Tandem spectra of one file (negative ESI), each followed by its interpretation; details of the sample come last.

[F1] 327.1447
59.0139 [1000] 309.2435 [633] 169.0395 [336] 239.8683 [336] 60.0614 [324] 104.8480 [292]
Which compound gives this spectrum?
Best ion formula, uncertain: C16H23O7-. This scan alone may not settle the call. The spectrum may be mixed. Observed at 163 s. Energy setting: 30.

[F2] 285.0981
59.0139 [1000][C2H3O2-] 87.0086 [641][C3H3O3-] 267.1960 [437] 161.9521 [311] 229.9910 [286] 204.9352 [275] 101.0529 [258]
Identity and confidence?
Best ion formula, uncertain: C13H17O7-. This scan alone may not settle the call. The spectrum may be mixed. Observed at 164 s. Energy setting: 30.
Chance of each structure for C13H18O7 [M-H]-: OCC1OC(OCc2ccc(O)cc2)C(O)C(O)C1O (15%) | 2-hydroxybenzyl beta-d-glucopyranoside, OCC1OC(OCc2ccccc2O)C(O)C(O)C1O (5%) | none of these (80%)

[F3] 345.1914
61.9883 [1000] 59.0137 [917][C2H3O2-] 87.0087 [198][C3H3O3-] 113.0610 [154][C6H9O2-] 57.0344 [120][C3H5O-] 146.8472 [105] 192.1356 [94]
Annotation?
Best ion formula, uncertain: C17H29O7-. This scan alone may not settle the call. The spectrum may be mixed. Observed at 164 s. Energy setting: 30.

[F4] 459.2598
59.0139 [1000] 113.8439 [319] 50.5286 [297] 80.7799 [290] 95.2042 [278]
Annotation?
Best ion formula, uncertain: C23H39O9-. This scan alone may not settle the call. The spectrum may be mixed. Observed at 164 s. Energy setting: 30.

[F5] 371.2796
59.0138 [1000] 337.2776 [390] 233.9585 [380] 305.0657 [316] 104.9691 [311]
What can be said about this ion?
Best ion formula, uncertain: C21H39O5-. The spectrum may be mixed. Observed at 164 s. Energy setting: 30.

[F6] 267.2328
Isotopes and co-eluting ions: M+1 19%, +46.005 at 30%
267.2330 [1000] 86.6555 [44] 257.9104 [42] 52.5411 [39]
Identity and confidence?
The ion is C17H31O2-. This scan alone may not settle the call. Observed at 164 s. Energy setting: 30.

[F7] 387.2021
59.0138 [1000][C2H3O2-] 387.2036 [372][precursor] 114.8874 [277] 62.9234 [229] 87.0088 [207][C3H3O3-]
Which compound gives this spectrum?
Best ion formula, uncertain: C19H31O8-. The spectrum may be mixed. Observed at 165 s. Energy setting: 30.

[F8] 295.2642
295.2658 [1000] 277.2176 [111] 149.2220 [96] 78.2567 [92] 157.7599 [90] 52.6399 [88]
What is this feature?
The ion is C19H35O2-. This scan alone may not settle the call. The spectrum may be mixed. Observed at 165 s. Energy setting: 30.

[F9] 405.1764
59.0138 [1000][C2H3O2-] 121.0298 [223][C7H5O2-] 122.0329 [86] 160.0842 [69] 83.8857 [65] 168.2170 [60] 151.0079 [53]
Annotation?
The ion is C18H29O10-. This scan alone may not settle the call. The spectrum may be mixed. Observed at 165 s. Energy setting: 30.

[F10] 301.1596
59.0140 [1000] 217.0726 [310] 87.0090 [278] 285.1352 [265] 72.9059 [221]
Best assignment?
Not annotated. The spectrum may be mixed. Observed at 165 s. Energy setting: 30.

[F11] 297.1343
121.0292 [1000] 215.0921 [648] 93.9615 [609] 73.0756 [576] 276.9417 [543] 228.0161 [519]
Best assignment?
Best ion formula, uncertain: C15H21O6-. This scan alone may not settle the call. The spectrum may be mixed. Observed at 165 s. Energy setting: 30.

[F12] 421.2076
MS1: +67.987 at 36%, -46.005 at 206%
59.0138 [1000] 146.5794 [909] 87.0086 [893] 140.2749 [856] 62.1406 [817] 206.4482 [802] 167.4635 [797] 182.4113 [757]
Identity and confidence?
The ion is C19H33O10-. Another ion of the same compound would help confirm this. Some main peaks are unassigned, so the spectrum may be mixed. Observed at 165 s. Energy setting: 30.

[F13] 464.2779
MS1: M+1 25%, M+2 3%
267.2330 [1000][C17H31O2-] 464.2783 [48][precursor] 214.0484 [25]
Annotation?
Likely the lipid LPE 17:1 (C22H44NO7P, [M-H]-). Observed at 166 s. Energy setting: 30.

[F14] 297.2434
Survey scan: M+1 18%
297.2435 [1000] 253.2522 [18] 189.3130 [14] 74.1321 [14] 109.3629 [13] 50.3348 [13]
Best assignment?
The ion is C18H33O3-. This scan alone may not settle the call. Observed at 166 s. Energy setting: 30.

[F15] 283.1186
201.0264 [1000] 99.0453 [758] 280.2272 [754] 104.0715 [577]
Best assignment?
Best ion formula, uncertain: C14H19O6-. This scan alone may not settle the call. The spectrum may be mixed. Observed at 166 s. Energy setting: 30.

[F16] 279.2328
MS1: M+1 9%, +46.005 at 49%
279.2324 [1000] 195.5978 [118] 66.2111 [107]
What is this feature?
Best ion formula, uncertain: C18H31O2-. This scan alone may not settle the call. Observed at 166 s. Energy setting: 30.

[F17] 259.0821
87.0085 [1000][C3H3O3-] 59.0138 [669][C2H3O2-] 259.0836 [333][precursor] 93.0778 [143] 54.0281 [141]
What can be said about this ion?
C11H15O7-; most likely C11H16O7 as [M-H]-. No structure assigned. The spectrum may be mixed. Observed at 167 s. Energy setting: 30.
Chance of each structure for C11H16O7 [M-H]-: CC(=O)C1(O)OC(C)C(O)(C(C)=O)C1(O)C(C)=O (18%) | CC(=O)OC1C(C)OC(O)(C(C)=O)C1(O)C(C)=O (8%) | CC(=O)OC1C(C)OC(O)(C(C)=O)C1OC(C)=O (5%) | none of these (69%)

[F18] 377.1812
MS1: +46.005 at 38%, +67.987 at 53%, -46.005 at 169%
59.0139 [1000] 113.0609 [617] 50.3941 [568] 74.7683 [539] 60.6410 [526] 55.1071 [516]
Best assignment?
Best ion formula, uncertain: C17H29O9-. Another ion of the same compound would help confirm this. Some main peaks are unassigned, so the spectrum may be mixed. Observed at 167 s. Energy setting: 30.

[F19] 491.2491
267.2330 [1000][C17H31O2-] 59.0138 [407][C2H3O2-] 87.0086 [230][C3H3O3-] 164.0453 [185] 425.9291 [179]
Best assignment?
Best ion formula, uncertain: C23H39O11-. The spectrum may be mixed. Observed at 167 s. Energy setting: 30.

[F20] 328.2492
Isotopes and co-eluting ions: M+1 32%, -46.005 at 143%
59.0138 [1000][C2H3O2-] 87.0087 [435][C3H3O3-] 143.0710 [285][C7H11O3-] 57.0347 [222][C3H5O-]
What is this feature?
The ion is C18H34NO4-. This scan alone may not settle the call. Observed at 167 s. Energy setting: 30.

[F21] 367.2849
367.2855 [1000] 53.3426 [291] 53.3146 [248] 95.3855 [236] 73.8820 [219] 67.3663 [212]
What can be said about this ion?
Best ion formula, uncertain: C22H39O4-. This scan alone may not settle the call. Some main peaks are unassigned, so the spectrum may be mixed. The spectrum may be mixed. Observed at 167 s. Energy setting: 30.

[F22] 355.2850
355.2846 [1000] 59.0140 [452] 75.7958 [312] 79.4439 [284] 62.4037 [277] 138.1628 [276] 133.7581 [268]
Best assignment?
The ion is C21H39O4-. This scan alone may not settle the call. The spectrum may be mixed. Observed at 167 s. Energy setting: 30.

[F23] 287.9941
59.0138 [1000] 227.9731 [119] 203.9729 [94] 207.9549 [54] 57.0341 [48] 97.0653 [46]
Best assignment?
Mass differences fit C2H4O2 to 227.9731. Ranked ion formulas (unconfirmed): C8H8N3O5P2-, score 0.25. Observed at 167 s. Energy setting: 30.

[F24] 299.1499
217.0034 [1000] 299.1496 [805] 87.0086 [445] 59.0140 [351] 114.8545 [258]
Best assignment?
Best ion formula, uncertain: C15H23O6-. Another ion of the same compound would help confirm this. The spectrum may be mixed. Observed at 167 s. Energy setting: 30.

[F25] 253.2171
253.2178 [1000][precursor] 209.1550 [483][C13H21O2-] 171.1041 [99] 111.0320 [90] 109.0766 [87]
Annotation?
C16H29O2-; most likely C16H30O2 as [M-H]-. No structure assigned. The spectrum may be mixed. Observed at 168 s. Energy setting: 30.

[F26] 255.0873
87.0088 [1000][C3H3O3-] 66.9536 [808]
Which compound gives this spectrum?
The ion is C12H15O6-. This scan alone may not settle the call. The spectrum may be mixed. Observed at 168 s. Energy setting: 30.

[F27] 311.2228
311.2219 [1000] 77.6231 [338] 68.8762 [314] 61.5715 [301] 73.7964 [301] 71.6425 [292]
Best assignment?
Best ion formula, uncertain: C18H31O4-. This scan alone may not settle the call. The spectrum may be mixed. Observed at 168 s. Energy setting: 30.

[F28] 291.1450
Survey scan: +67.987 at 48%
59.0138 [1000][C2H3O2-] 50.2952 [543] 61.2050 [445]
What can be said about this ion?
Best ion formula, uncertain: C13H23O7-. This scan alone may not settle the call. Observed at 168 s. Energy setting: 30.

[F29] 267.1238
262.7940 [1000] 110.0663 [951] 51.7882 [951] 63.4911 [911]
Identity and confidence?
Best ion formula, uncertain: C14H19O5-. Another ion of the same compound would help confirm this. The spectrum may be mixed. Observed at 168 s. Energy setting: 30.

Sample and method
Source: Caenorhabditis elegans
Instrument: Thermo Orbitrap ID-X Tribrid
Preparation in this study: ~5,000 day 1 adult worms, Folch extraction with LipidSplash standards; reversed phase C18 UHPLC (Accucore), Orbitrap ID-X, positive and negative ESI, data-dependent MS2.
Run details: genotype: osm-8(dr170) ptr-23(dr180) double mutant; time: day 1 adult; medium: NGM plates with OP50, 51 mM NaCl; material: whole worms (day 1 adults); method: negative mode lipidomics, C18
Dataset: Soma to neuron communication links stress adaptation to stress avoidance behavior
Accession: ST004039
